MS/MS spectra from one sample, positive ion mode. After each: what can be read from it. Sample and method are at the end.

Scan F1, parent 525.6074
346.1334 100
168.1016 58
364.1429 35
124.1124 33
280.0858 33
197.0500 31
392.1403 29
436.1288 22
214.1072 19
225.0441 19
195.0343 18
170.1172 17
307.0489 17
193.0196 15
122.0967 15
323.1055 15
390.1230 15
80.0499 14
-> No confident match or formula. Elutes at 1.7 min.

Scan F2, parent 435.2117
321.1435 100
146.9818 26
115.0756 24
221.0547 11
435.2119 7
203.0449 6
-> Likely formula C18H37O8P ([M+Na]+, ion C18H37NaO8P+). Elutes at 10.1 min.

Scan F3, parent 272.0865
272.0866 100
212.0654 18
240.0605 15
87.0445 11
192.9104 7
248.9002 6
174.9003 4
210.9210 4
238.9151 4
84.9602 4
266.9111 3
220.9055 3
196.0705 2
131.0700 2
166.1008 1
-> Losses from the precursor: CH4O to 240.0605, C2H4O2 to 212.0654. Elutes at 2.4 min.

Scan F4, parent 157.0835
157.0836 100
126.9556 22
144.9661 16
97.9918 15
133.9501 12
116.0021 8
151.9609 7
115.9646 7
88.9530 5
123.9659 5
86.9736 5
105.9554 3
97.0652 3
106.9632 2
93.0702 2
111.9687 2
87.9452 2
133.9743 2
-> Unassigned. Elutes at 2.2 min.

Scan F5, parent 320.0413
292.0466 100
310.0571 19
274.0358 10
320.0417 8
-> Losses from the precursor: CO to 292.0466, CH2O2 to 274.0358. Candidate ion formulas, none certain: C15H14NO3S2+ (score 0.13, explains 74%). Elutes at 1.7 min.

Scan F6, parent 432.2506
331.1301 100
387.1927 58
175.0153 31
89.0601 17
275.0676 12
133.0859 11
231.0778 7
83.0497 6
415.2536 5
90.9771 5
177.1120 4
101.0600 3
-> Unassigned. Elutes at 9.5 min.

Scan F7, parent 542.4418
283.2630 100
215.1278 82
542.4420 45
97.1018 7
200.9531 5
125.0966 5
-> Ion formula probably C31H60NO6+. (p = 0.67). Elutes at 10.0 min.
Structure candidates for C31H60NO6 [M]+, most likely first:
- 0.15 CCCCCCCCCCCCCCCC(=O)OCC[N+](C)(C)CCOC(=O)CCCCCCCC(=O)O (in silico)
- 0.85 other
Assigned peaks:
- 542.4420 = C31H60NO6+ precursor
- 283.2630 = C18H35O2+
- 215.1278 = C11H19O4+
- 125.0966 = C8H13O+
- 97.1018 = C7H13+

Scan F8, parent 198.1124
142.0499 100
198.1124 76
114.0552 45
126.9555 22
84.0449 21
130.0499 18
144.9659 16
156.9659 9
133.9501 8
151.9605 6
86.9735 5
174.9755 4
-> Losses from the precursor: C4H8 to 142.0499, C5H8 to 130.0499. Candidate ion formulas, none certain: C10H16NO3+ (score 0.79, explains 50%). If right, neutral C10H15NO3, [M+H]+. Under C10H16NO3+: assigned ions: 142.0499 C6H8NO3+, 130.0499 C5H8NO3+, 114.0552 C5H8NO2+, 84.0449 C4H6NO+. Elutes at 3.6 min.

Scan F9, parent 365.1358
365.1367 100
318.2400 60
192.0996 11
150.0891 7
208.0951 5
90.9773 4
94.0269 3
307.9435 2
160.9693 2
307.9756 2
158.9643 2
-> Composition C20H22NaO5+; not identified further. Another ion of the same compound would help confirm this. Elutes at 10.3 min.

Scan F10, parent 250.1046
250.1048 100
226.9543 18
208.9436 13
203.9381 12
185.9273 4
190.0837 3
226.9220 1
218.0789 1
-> Composition C11H17NNaO4+; not identified further. Another ion of the same compound would help confirm this. Elutes at 2.3 min.

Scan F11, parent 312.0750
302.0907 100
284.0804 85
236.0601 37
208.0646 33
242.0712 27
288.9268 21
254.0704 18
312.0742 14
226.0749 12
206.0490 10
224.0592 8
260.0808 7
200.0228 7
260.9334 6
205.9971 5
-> Losses from the precursor: CO to 284.0804, C3H2O3 to 226.0749. Elutes at 2.8 min.

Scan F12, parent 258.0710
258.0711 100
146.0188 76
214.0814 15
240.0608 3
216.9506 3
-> Losses from the precursor: CO2 to 214.0814. Candidate ion formulas, none certain: C12H17ClNOS+ (score 0.15, explains 40%). Elutes at 1.6 min.

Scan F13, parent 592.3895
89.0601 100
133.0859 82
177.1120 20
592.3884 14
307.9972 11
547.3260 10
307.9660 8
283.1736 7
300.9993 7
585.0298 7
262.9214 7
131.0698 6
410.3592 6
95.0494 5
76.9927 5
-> Likely formula C26H54O13 ([M+NH4]+, ion C26H58NO13+). Class: Organooxygen compounds. (p = 0.74). Elutes at 4.4 min.
Structure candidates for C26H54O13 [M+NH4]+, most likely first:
- 0.30 CCOCCOCCOCCOCCOCCOCCOCCOCCOCCOCCOCCOCCO
- 0.05 OCCOCCOCCOCCOCCOCCCCOCCOCCOCCOCCOCCOCCO
- 0.65 other
Assigned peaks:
- 592.3884 = C26H58NO13+ precursor
- 177.1120 = C8H17O4+
- 133.0859 = C6H13O3+
- 131.0698 = C6H11O3+
- 95.0494 = C6H7O+
- 89.0601 = C4H9O2+

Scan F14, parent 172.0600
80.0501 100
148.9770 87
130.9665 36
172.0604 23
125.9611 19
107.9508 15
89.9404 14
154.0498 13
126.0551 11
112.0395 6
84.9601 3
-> Composition C7H10NO4+; not identified further. Much of the strong signal is not assigned to this ion. Elutes at 1.6 min.

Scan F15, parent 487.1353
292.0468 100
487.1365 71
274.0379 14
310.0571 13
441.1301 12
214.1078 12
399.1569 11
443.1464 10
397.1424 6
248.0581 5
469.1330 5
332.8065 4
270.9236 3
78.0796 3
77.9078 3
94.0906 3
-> Losses from the precursor: CO2 to 443.1464, CH2O2 to 441.1301. Elutes at 1.6 min.

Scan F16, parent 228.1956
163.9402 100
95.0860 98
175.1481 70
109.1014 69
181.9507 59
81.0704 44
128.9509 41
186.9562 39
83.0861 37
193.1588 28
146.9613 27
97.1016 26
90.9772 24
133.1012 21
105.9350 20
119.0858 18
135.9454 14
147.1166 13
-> Composition C13H26NO2+; not identified further. (p = 1.00). Elutes at 8.1 min.
Assigned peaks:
- 193.1588 = C13H21O+ (loss of H2O + NH3)
- 175.1481 = C13H19+ (loss of 2 H2O + NH3)
- 147.1166 = C11H15+ (loss of C2H11NO2)
- 133.1012 = C10H13+ (loss of C3H13NO2)
- 119.0858 = C9H11+ (loss of C4H15NO2)
- 109.1014 = C8H13+ (loss of C5H13NO2)
- 97.1016 = C7H13+ (loss of C6H13NO2)
- 95.0860 = C7H11+ (loss of C6H15NO2)
- 83.0861 = C6H11+ (loss of C7H15NO2)
- 81.0704 = C6H9+ (loss of C7H17NO2)

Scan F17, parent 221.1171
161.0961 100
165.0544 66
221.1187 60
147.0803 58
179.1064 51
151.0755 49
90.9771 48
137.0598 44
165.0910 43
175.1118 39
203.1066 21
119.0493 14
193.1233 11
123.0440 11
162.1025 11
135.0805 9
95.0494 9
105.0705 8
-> Likely formula C13H16O3 ([M+H]+, ion C13H17O3+). (p = 0.78). Elutes at 10.3 min.
Structure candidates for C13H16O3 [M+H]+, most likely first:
- 0.15 CC(=O)C=CC12OC1(C)C=CC(=O)C2(C)C
- 0.05 7-tert-butyl-1-oxaspiro[4.5]deca-6,9-diene-2,8-dione, CC(C)(C)C1=CC2(C=CC1=O)CCC(=O)O2
- 0.80 other
Assigned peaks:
- 221.1187 = C13H17O3+ precursor
- 203.1066 = C13H15O2+ (loss of H2O)
- 193.1233 = C12H17O2+ (loss of CO)
- 179.1064 = C11H15O2+ (loss of C2H2O)
- 175.1118 = C12H15O+ (loss of CH2O2)
- 165.0910 = C10H13O2+ (loss of C3H4O)
- 165.0544 = C9H9O3+ (loss of C4H8)
- 161.0961 = C11H13O+ (loss of C2H4O2)
- 151.0755 = C9H11O2+ (loss of C4H6O)
- 147.0803 = C10H11O+ (loss of C3H6O2)
- 137.0598 = C8H9O2+ (loss of C5H8O)
- 135.0805 = C9H11O+ (loss of C4H6O2)
- 123.0440 = C7H7O2+ (loss of C6H10O)
- 119.0493 = C8H7O+ (loss of C5H10O2)
- 105.0705 = C8H9+ (loss of C5H8O3)
- 95.0494 = C6H7O+ (loss of C7H10O2)

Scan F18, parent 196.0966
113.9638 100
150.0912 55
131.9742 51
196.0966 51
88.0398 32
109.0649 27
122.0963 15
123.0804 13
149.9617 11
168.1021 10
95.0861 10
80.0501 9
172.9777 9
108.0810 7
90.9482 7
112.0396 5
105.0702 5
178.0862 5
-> Composition C10H14NO3+; not identified further. Elutes at 2.8 min.

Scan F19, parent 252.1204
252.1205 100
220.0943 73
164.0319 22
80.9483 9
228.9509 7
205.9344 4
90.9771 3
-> Likely formula C11H19NO4 ([M+Na]+, ion C11H19NNaO4+). (p = 0.86). Elutes at 3.6 min.
Assigned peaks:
- 252.1205 = C11H19NNaO4+ precursor
- 220.0943 = C10H15NNaO3+ (loss of CH4O)
- 164.0319 = C6H7NNaO3+ (loss of C5H12O)

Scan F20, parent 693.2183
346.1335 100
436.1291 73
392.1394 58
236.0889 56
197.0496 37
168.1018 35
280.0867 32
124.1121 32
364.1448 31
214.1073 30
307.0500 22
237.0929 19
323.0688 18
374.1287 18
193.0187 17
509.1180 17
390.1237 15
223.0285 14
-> No confident match or formula. Elutes at 1.7 min.

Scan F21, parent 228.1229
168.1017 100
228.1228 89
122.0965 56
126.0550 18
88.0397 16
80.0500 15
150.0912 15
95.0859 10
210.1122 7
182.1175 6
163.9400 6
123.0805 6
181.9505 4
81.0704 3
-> Likely formula C11H17NO4 ([M+H]+, ion C11H18NO4+). Class: Carboxylic acids and derivatives. (p = 0.71). Elutes at 2.4 min.
Assigned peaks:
- 228.1228 = C11H18NO4+ precursor
- 210.1122 = C11H16NO3+ (loss of H2O)
- 182.1175 = C10H16NO2+ (loss of CH2O2)
- 168.1017 = C9H14NO2+ (loss of C2H4O2)
- 150.0912 = C9H12NO+ (loss of C2H6O3)
- 126.0550 = C6H8NO2+ (loss of C5H10O2)
- 123.0805 = C8H11O+ (loss of C3H7NO3)
- 122.0965 = C8H12N+ (loss of C3H6O4)
- 95.0859 = C7H11+ (loss of C4H7NO4)
- 88.0397 = C3H6NO2+ (loss of C8H12O2)
- 80.0500 = C5H6N+ (loss of C6H12O4)

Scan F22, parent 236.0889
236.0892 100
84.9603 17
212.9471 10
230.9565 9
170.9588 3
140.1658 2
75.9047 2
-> Ion formula probably C10H15NNaO4+. Another ion of the same compound would help confirm this. Elutes at 2.4 min.

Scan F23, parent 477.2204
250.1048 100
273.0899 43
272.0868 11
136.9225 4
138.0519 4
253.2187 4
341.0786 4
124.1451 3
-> Likely formula C11H17NO4 ([2M+Na]+, ion C22H34N2NaO8+). Class: Carboxylic acids and derivatives. Another ion of the same compound would help confirm this. (p = 0.85). Elutes at 2.8 min.
Assigned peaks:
- 250.1048 = C11H17NNaO4+

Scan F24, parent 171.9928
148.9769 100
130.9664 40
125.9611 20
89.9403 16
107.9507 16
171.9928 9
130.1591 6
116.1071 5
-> Likely inorganic or metal-containing ion. (p = 0.80). Elutes at 8.3 min.

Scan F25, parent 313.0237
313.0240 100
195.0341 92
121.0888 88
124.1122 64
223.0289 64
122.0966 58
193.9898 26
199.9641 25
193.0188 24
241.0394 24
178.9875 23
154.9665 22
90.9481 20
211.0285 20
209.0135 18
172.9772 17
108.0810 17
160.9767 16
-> No annotation. Elutes at 1.7 min.

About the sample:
Instrument: Q Exactive
Material: standard kainic acid
Method: Q Exactive, positive mode, top5 DDA
Run type: standard
Title: Pseudonitzschia Cell Extracts 191228
